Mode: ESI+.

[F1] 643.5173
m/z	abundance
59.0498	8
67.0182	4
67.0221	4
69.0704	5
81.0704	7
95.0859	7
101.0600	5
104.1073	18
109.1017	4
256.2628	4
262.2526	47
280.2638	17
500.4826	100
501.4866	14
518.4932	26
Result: Tentatively CCCCCCCCCC=CCCC=CC(O)C(COP(=O)(O)CCN)NC(=O)CCCCCCCCCCCCCCC or a related isomer (C36H71N2O5P, [M+H]+). Class: Sphingolipids. (p = 0.52). RT = 2146 s.
Annotated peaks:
m/z 59.0498 C3H7O+
m/z 67.0182 C4H3O+
m/z 69.0704 C5H9+
m/z 81.0704 C6H9+
m/z 95.0859 C7H11+
m/z 101.0600 C5H9O2+
m/z 104.1073 C5H14NO+
m/z 280.2638 C18H34NO+
m/z 500.4826 C34H62NO+
m/z 518.4932 C34H64NO2+
Chance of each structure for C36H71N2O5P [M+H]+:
CCCCCCCCCC=CCCC=CC(O)C(COP(=O)(O)CCN)NC(=O)CCCCCCCCCCCCCCC: 0.37
none of these: 0.63

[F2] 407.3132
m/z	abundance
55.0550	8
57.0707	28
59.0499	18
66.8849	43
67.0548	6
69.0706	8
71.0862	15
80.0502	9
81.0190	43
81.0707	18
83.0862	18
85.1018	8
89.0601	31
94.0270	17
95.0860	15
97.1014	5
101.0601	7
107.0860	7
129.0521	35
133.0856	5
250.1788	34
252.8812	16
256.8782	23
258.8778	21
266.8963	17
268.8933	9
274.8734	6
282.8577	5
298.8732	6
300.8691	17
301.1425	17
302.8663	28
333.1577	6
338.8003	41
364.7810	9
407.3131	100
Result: Ion formula C23H44NaO4+; adduct and structure open. This ion alone may not settle the call. RT = 2146 s

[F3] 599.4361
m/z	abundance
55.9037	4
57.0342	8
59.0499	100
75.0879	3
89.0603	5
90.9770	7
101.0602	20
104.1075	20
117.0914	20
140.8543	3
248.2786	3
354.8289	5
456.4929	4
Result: Tentatively CC(O)COC(C)COC(C)COC(C)COC(C)COCC(C)OCC(C)OCC(C)OCC(C)OCC(C)O or a related isomer (C30H62O11, [M+H]+). Class: Organooxygen compounds. (p = 0.52). RT = 2144 s.
Annotated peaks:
m/z 57.0342 C3H5O+
m/z 59.0499 C3H7O+
m/z 89.0603 C4H9O2+
m/z 101.0602 C5H9O2+
m/z 117.0914 C6H13O2+
Chance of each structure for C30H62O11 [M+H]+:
PPG (10), CC(O)COC(C)COC(C)COC(C)COC(C)COC(C)COC(C)COC(C)COC(C)COC(C)CO: 0.30
CC(O)COC(C)COC(C)COC(C)COC(C)COCC(C)OCC(C)OCC(C)OCC(C)OCC(C)O: 0.13
none of these: 0.57

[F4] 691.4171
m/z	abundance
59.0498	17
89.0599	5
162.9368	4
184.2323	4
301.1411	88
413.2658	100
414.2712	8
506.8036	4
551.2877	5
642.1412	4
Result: Ion C40H60NaO8+, likely [M+Na]+ of C40H60O8; structure open. (p = 0.81). RT = 2145 s.
Annotated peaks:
m/z 59.0498 C3H7O+
m/z 301.1411 C16H22NaO4+

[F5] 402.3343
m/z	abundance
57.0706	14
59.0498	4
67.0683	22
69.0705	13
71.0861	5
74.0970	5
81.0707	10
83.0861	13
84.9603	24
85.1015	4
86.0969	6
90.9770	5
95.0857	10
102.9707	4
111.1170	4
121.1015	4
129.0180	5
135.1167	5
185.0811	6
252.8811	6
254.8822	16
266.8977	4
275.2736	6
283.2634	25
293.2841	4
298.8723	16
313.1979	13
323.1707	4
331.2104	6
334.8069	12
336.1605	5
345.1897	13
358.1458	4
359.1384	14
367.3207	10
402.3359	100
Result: Ion formula C24H45NNaO2+; adduct and structure open. This ion alone may not settle the call. RT = 2142 s

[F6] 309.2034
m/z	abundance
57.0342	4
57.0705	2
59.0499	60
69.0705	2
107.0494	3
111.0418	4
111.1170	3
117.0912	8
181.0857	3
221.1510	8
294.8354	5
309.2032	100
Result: [M+Na]+ of C16H30O4; best candidate, uncertain: 2,2,4-Trimethyl-1,3-pentadienol diisobutyrate, CC(C)C(=O)OCC(C)(C)C(OC(=O)C(C)C)C(C)C. (p = 0.52). RT = 2143 s.
Annotated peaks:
m/z 57.0342 C3H5O+
m/z 59.0499 C3H7O+
m/z 107.0494 C7H7O+
m/z 111.0418 C4H8NaO2+
m/z 111.1170 C8H15+
m/z 117.0912 C6H13O2+
m/z 221.1510 C12H22NaO2+ (C4H8O2 lost)
m/z 309.2032 C16H30NaO4+ (precursor)
Chance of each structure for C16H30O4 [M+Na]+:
2,2,4-Trimethyl-1,3-pentadienol diisobutyrate, CC(C)C(=O)OCC(C)(C)C(OC(=O)C(C)C)C(C)C: 0.52
none of these: 0.48

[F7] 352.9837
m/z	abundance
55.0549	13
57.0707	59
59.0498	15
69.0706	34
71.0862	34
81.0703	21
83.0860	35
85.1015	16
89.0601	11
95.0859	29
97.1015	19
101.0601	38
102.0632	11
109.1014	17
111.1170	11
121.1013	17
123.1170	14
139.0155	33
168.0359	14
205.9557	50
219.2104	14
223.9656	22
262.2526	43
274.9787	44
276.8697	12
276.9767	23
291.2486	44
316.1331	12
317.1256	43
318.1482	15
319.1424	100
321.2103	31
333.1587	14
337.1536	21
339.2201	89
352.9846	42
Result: Fragments with one fitting formula: 123.1170 C9H15+, 121.1013 C9H13+, 111.1170 C8H15+, 109.1014 C8H13+, 101.0601 C5H9O2+, 97.1015 C7H13+, 95.0859 C7H11+, 89.0601 C4H9O2+, 85.1015 C6H13+, 83.0860 C6H11+, 81.0703 C6H9+, 71.0862 C5H11+, 69.0706 C5H9+, 59.0498 C3H7O+, 55.0549 C4H7+. RT = 2147 s

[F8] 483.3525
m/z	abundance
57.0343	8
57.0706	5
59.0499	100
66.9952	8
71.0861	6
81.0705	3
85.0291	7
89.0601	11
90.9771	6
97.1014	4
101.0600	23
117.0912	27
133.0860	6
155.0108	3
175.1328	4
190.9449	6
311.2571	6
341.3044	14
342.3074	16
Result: [M+H]+ of C24H50O9; probably PPG (8), CC(O)COC(C)COC(C)COC(C)COC(C)COC(C)COC(C)COC(C)CO or a near isomer. (p = 0.79). RT = 2143 s.
Annotated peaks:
m/z 57.0343 C3H5O+
m/z 57.0706 C4H9+
m/z 59.0499 C3H7O+
m/z 71.0861 C5H11+
m/z 85.0291 C4H5O2+
m/z 89.0601 C4H9O2+
m/z 101.0600 C5H9O2+
m/z 117.0912 C6H13O2+
m/z 133.0860 C6H13O3+
Chance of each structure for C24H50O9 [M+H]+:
PPG (8), CC(O)COC(C)COC(C)COC(C)COC(C)COC(C)COC(C)COC(C)CO: 0.50
CC(O)COC(C)COC(C)COC(C)COCC(C)OCC(C)OCC(C)OCC(C)O: 0.07
CC(O)COCC(C)OC(C)(C)OC(C)COCC(C)OC(C)(C)OC(C)COCC(C)O: 0.03
none of these: 0.40

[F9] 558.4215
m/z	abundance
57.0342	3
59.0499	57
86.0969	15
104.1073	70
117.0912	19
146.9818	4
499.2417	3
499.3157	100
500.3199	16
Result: Ion formula C27H60NO10+; adduct and structure open. Class: Organooxygen compounds. (p = 0.96). RT = 2142 s.
Annotated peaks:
m/z 59.0499 C3H7O+
m/z 117.0912 C6H13O2+

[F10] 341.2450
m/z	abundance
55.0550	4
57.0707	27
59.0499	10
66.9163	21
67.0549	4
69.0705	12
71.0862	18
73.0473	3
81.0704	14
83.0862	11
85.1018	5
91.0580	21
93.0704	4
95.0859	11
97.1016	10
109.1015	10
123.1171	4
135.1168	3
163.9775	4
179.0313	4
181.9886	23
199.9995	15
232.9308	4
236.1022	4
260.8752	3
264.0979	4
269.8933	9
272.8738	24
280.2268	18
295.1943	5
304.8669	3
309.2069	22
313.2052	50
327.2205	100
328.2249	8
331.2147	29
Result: Ion formula probably C21H34NaO2+. This ion alone may not settle the call. RT = 2146 s

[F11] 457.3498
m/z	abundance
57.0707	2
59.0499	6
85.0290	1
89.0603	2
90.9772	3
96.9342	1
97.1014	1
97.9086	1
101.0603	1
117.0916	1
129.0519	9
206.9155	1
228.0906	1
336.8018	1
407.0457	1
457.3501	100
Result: Fragments with one fitting formula: 117.0916 C6H13O2+, 101.0603 C5H9O2+, 97.1014 C7H13+, 89.0603 C4H9O2+, 85.0290 C4H5O2+. Commonly read as 89.0603 (polyethylene glycol unit), though other structures fit. RT = 2147 s

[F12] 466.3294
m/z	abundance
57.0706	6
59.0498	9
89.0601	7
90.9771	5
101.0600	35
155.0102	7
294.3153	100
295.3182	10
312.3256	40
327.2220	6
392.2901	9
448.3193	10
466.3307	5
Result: Ion formula C23H49NO6P+; adduct and structure open. RT = 2146 s

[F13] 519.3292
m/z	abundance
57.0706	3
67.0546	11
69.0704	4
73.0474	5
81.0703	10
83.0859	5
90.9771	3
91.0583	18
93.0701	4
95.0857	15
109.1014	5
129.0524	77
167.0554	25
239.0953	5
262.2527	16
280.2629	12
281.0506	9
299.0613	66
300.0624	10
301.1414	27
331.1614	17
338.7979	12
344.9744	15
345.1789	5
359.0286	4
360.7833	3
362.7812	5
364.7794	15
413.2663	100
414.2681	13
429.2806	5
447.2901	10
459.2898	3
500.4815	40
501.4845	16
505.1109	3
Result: Fragments with one fitting formula: 109.1014 C8H13+, 95.0857 C7H11+, 83.0859 C6H11+, 81.0703 C6H9+, 67.0546 C5H7+. RT = 2148 s

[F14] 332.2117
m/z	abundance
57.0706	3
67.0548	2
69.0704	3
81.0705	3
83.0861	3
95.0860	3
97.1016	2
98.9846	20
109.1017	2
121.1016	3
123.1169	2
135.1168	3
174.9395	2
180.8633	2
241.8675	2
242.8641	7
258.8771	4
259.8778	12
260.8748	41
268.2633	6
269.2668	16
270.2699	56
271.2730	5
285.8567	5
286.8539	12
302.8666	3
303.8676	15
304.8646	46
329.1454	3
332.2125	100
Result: Fragments with one fitting formula: 121.1016 C9H13+, 95.0860 C7H11+, 83.0861 C6H11+, 69.0704 C5H9+. RT = 2144 s

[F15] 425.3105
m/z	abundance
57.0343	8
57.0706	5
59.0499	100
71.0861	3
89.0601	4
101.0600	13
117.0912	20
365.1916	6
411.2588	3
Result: Likely PPG (7), CC(O)COC(C)COC(C)COC(C)COC(C)COC(C)COC(C)CO (C21H44O8, [M+H]+). Class: Organooxygen compounds. (p = 0.71). RT = 2143 s.
Annotated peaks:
m/z 57.0343 C3H5O+
m/z 57.0706 C4H9+
m/z 59.0499 C3H7O+
m/z 89.0601 C4H9O2+ (*COC(C)CO)
m/z 101.0600 C5H9O2+
m/z 117.0912 C6H13O2+
Chance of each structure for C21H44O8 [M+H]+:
PPG (7), CC(O)COC(C)COC(C)COC(C)COC(C)COC(C)COC(C)CO: 0.71
none of these: 0.29

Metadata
Sample origin: Vulcanidas insolatus
Instrument: Q Exactive
Preparation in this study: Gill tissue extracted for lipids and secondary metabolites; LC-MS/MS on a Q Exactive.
Material: gill tissue
Study: Bathymodiolus comp
MassIVE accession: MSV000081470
